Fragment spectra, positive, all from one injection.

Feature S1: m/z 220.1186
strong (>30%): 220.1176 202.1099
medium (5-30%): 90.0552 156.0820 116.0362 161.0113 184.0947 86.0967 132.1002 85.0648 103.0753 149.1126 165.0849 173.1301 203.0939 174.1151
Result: Composition C9H18NO5+; not identified further. RT 0.6 min.

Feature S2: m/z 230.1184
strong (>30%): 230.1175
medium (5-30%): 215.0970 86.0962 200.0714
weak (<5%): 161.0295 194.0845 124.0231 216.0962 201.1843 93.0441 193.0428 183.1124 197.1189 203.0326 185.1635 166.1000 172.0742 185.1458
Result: Composition C14H16NO2+; not identified further. This scan alone may not settle the call. RT 0.7 min.

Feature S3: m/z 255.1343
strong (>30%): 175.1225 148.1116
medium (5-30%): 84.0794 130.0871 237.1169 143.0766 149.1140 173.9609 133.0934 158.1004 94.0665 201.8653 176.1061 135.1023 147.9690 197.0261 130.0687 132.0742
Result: Likely pyrraline, NC(CCCCn1c(C=O)ccc1CO)C(=O)O (C12H18N2O4, [M+H]+). Confidence 0.80. RT 0.7 min.
Peak assignments: 130.0871 C6H12NO2+; 135.1023 C6H15O3+; 148.1116 C10H14N+; 175.1225 C11H15N2+ (loss of CH4O4); 176.1061 C11H14NO+ (loss of CH5NO3)
Ranked candidates for C12H18N2O4 [M+H]+: pyrraline, NC(CCCCn1c(C=O)ccc1CO)C(=O)O 0.80; not listed 0.20

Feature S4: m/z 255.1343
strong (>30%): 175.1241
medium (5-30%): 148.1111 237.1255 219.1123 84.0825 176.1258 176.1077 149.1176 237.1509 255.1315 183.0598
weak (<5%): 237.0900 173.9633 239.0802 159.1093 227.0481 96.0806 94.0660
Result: Composition C12H19N2O4+; not identified further. This scan alone may not settle the call. RT 0.7 min.

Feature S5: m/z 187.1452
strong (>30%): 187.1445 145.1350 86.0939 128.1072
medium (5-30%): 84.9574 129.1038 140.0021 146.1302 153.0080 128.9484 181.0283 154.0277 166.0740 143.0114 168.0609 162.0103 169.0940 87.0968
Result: Composition C9H19N2O2+; not identified further. This scan alone may not settle the call. RT 0.8 min.

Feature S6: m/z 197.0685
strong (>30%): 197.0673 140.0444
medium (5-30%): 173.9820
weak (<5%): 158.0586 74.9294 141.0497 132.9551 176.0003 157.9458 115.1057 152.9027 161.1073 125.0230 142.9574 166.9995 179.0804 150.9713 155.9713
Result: Tentatively 1,7-dimethyluric acid, Cn1c(=O)[nH]c2[nH]c(=O)n(C)c2c1=O or a related isomer (C7H8N4O3, [M+H]+). This scan alone may not settle the call. Confidence 0.52. RT 0.8 min.
Peak assignments: 140.0444 C5H6N3O2+ (loss of C2H3NO); 197.0673 C7H9N4O3+ (precursor)
Ranked candidates for C7H8N4O3 [M+H]+: 1,7-dimethyluric acid, Cn1c(=O)[nH]c2[nH]c(=O)n(C)c2c1=O 0.34; 1,9-dimethyluric acid, Cn1c(=O)[nH]c2c([nH]c(=O)n2C)c1=O 0.11; not listed 0.55

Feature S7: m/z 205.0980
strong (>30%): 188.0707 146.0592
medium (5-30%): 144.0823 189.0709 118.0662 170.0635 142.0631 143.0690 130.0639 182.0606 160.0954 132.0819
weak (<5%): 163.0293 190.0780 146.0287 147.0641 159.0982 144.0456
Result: Likely Tryptophan, NC(Cc1c[nH]c2ccccc12)C(=O)O (C11H12N2O2, [M+H]+). This scan alone may not settle the call. Confidence 0.87. RT 0.9 min.
Peak assignments: 130.0639 C9H8N+ indolylmethyl (quinolinium); 146.0592 C9H8NO+ (loss of C2H5NO); 188.0707 C11H10NO2+ (loss of NH3)
Ranked candidates for C11H12N2O2 [M+H]+: Tryptophan, NC(Cc1c[nH]c2ccccc12)C(=O)O 0.87; not listed 0.13

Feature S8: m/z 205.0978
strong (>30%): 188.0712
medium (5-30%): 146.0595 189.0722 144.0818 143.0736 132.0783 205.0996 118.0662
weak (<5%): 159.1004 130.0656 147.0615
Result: Likely Tryptophan, NC(Cc1c[nH]c2ccccc12)C(=O)O (C11H12N2O2, [M+H]+). This scan alone may not settle the call. Confidence 0.85. RT 0.9 min.
Peak assignments: 146.0595 C9H8NO+ (loss of C2H5NO); 188.0712 C11H10NO2+ (loss of NH3)
Ranked candidates for C11H12N2O2 [M+H]+: Tryptophan, NC(Cc1c[nH]c2ccccc12)C(=O)O 0.85; not listed 0.15

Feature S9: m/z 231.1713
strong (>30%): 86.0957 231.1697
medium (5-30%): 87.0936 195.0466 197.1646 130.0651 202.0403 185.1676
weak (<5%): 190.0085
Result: Likely formula C11H22N2O3 ([M+H]+, ion C11H23N2O3+). Confidence 0.86. RT 0.9 min.
Peak assignments: 86.0957 C5H12N+; 231.1697 C11H23N2O3+ (precursor)
Ranked candidates for C11H22N2O3 [M+H]+: Leucylvaline, CC(C)CC(N)C(=O)NC(C(=O)O)C(C)C 0.11; not listed 0.89

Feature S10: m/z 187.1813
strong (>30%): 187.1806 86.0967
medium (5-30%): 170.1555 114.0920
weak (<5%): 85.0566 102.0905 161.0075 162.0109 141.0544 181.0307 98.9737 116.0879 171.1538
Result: Likely formula C10H22N2O ([M+H]+, ion C10H23N2O+). This scan alone may not settle the call. Confidence 0.92. RT 1.0 min.
Peak assignments: 86.0967 C5H12N+; 102.0905 C5H12NO+ (loss of C5H11N); 114.0920 C6H12NO+ (loss of C4H11N); 187.1806 C10H23N2O+ (precursor)
Ranked candidates for C10H22N2O [M+H]+: C5:0 Cadaverine, CCCCC(=O)NCCCCCN (in silico) 0.06; N-(5-aminopentyl)-3-methylbutanamide, CC(C)CC(=O)NCCCCCN (in silico) 0.04; not listed 0.90

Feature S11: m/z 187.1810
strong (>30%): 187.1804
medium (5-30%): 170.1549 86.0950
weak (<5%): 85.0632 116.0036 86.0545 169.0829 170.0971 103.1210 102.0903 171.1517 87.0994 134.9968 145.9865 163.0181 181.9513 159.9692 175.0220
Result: Likely formula C10H22N2O ([M+H]+, ion C10H23N2O+). This scan alone may not settle the call. Confidence 0.92. RT 1.0 min.
Peak assignments: 102.0903 C5H12NO+ (loss of C5H11N); 170.1549 C10H20NO+ (loss of NH3); 187.1804 C10H23N2O+ (precursor)

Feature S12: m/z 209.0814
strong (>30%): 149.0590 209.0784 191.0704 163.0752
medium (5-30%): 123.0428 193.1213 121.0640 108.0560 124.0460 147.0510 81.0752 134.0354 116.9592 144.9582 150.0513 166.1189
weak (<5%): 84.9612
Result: Mass differences fit H2O to 191.0704, CH2O2 to 163.0752, C2H4O2 to 149.0590. Ranked ion formulas (unconfirmed): C11H13O4+ (score 0.93, explains 51%). Top candidate: [M+H]+ of C11H12O4. Under C11H13O4+: fragments: 191.0704 C11H11O3+, 163.0752 C10H11O2+, 149.0590 C9H9O2+, 121.0640 C8H9O+. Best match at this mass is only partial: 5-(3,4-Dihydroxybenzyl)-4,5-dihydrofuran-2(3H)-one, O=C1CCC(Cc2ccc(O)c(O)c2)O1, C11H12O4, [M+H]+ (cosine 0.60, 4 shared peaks). RT 1.0 min.

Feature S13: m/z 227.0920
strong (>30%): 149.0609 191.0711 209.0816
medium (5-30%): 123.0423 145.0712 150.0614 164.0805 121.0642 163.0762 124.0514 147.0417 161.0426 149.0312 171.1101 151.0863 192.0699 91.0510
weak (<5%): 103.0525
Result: Best ion formula, uncertain: C11H15O5+. This ion alone may not settle the call. RT 1.0 min.

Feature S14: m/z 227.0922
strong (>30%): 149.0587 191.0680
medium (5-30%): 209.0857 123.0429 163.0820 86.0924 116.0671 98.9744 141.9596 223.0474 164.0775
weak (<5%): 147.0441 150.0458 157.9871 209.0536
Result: Best ion formula, uncertain: C11H15O5+. This ion alone may not settle the call. Confidence 0.64. RT 1.1 min.
Peak assignments: 123.0429 C7H7O2+; 147.0441 C9H7O2+ (loss of C2H8O3); 149.0587 C9H9O2+ (loss of C2H6O3)

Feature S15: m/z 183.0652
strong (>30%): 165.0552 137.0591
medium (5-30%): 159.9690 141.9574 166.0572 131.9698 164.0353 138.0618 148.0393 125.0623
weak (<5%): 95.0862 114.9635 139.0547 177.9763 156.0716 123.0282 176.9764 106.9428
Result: Likely formula C9H10O4 ([M+H]+, ion C9H11O4+). This scan alone may not settle the call. Confidence 0.93. RT 1.1 min.
Peak assignments: 95.0862 C7H11+ (loss of C2O4); 137.0591 C8H9O2+ (loss of CH2O2); 165.0552 C9H9O3+ (loss of H2O)
Ranked candidates for C9H10O4 [M+H]+: 3,5-Dihydroxyphenylpropionoic acid, O=C(O)CCc1cc(O)cc(O)c1 0.30; Dihydrocaffeic acid, O=C(O)CCc1ccc(O)c(O)c1 0.05; not listed 0.65

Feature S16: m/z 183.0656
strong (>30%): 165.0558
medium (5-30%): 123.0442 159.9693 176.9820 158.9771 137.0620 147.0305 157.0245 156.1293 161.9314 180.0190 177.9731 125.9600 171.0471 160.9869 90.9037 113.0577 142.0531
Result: Likely formula C9H10O4 ([M+H]+, ion C9H11O4+). RT 1.1 min.

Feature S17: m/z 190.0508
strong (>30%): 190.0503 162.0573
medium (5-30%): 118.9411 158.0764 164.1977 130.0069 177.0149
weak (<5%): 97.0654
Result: Best ion formula, uncertain: C10H8NO3+. This scan alone may not settle the call. RT 1.3 min.

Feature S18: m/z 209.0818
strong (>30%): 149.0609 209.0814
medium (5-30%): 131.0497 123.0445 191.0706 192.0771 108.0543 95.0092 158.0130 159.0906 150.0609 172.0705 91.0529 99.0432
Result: Best ion formula, uncertain: C11H13O4+. This ion alone may not settle the call. RT 1.3 min.

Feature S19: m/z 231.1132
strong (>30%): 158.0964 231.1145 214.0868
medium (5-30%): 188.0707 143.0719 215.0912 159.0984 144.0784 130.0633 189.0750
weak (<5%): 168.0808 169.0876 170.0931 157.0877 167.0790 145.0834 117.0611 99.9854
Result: Mass differences fit NH3 to 214.0868. Ranked ion formulas (unconfirmed): C13H15N2O2+ (score 0.96, explains 54%). Top candidate: [M+H]+ of C13H14N2O2. Under C13H15N2O2+: main product ions: 214.0868 C13H12NO2+, 188.0707 C11H10NO2+, 168.0808 C12H10N+, 158.0964 C11H12N+. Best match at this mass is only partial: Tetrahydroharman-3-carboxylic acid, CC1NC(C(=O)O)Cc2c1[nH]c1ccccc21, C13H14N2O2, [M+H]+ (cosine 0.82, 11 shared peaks). RT 1.7 min.

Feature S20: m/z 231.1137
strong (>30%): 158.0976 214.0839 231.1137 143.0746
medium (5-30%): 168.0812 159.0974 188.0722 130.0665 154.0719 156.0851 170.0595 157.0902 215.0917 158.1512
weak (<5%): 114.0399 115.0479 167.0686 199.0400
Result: Composition C13H15N2O2+; not identified further. This scan alone may not settle the call. RT 1.8 min.

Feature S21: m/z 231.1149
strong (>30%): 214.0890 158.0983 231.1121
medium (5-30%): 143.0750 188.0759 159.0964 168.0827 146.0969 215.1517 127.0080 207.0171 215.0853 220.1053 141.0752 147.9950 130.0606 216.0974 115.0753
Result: Mass differences fit NH3 to 214.0890. Fragments with one fitting formula: 146.0969 C10H12N+. RT 1.8 min.

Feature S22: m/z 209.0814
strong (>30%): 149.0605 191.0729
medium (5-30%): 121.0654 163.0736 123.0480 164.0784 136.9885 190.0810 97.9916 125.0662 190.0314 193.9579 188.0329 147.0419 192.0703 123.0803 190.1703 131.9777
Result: Mass differences fit C2H4O2 to 149.0605. Fragments with one fitting formula: 121.0654 C8H9O+. RT 1.9 min.

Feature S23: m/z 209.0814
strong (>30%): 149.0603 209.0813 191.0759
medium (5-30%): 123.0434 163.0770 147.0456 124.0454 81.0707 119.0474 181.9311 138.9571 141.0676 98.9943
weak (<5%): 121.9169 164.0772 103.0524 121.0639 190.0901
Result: Best ion formula, uncertain: C11H13O4+. This spectrum alone may not be enough to confirm it. Confidence 0.84. RT 1.9 min.
Peak assignments: 81.0707 C6H9+; 121.0639 C8H9O+ (loss of C3H4O3); 123.0434 C7H7O2+ (loss of C4H6O2); 149.0603 C9H9O2+ (loss of C2H4O2); 209.0813 C11H13O4+ (precursor)

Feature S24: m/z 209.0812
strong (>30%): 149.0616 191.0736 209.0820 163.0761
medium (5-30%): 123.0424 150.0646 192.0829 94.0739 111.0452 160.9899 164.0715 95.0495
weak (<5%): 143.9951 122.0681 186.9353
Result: Best ion formula, uncertain: C11H13O4+. This spectrum alone may not be enough to confirm it. RT 2.0 min.

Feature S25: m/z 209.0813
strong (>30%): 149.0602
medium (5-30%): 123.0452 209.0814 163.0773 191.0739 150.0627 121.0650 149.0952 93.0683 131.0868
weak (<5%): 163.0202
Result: Best ion formula, uncertain: C11H13O4+. This spectrum alone may not be enough to confirm it. Confidence 0.84. RT 2.0 min.
Peak assignments: 121.0650 C8H9O+ (loss of C3H4O3); 149.0602 C9H9O2+ (loss of C2H4O2); 209.0814 C11H13O4+ (precursor)
